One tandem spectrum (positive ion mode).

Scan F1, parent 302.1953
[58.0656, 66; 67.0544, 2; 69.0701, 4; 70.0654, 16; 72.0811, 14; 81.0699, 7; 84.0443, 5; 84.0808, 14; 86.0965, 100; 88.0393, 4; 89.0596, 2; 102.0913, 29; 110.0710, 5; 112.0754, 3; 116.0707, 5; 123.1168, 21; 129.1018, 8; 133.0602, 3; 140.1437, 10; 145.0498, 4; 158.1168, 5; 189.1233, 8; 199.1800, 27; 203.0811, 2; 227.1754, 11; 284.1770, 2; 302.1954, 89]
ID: Likely formula C15H27NO5 ([M+H]+, ion C15H28NO5+). A better scan would help confirm this. Estimated probability 0.90. RT = 77 s.
Possible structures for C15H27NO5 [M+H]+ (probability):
- CC1(C)CC(OC(=O)CCC(=O)OCCO)CC(C)(C)N1, p=0.41
- none of these, p=0.59
Peaks:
- 58.0656 C3H8N+
- 69.0701 C5H9+
- 70.0654 C4H8N+
- 72.0811 C4H10N+
- 81.0699 C6H9+
- 84.0443 C4H6NO+
- 84.0808 C5H10N+
- 86.0965 C5H12N+
- 88.0393 C3H6NO2+
- 102.0913 C5H12NO+
- 116.0707 C5H10NO2+
- 123.1168 C9H15+
- 140.1437 C9H18N+
- 145.0498 C6H9O4+
- 158.1168 C8H16NO2+
- 302.1954 precursor

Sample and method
Source given for the study: environmental samples
Instrument: Q Exactive
Preparation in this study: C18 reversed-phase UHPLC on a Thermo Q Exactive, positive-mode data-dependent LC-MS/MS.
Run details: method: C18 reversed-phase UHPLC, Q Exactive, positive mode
Project: EMP 500 Metabolomics
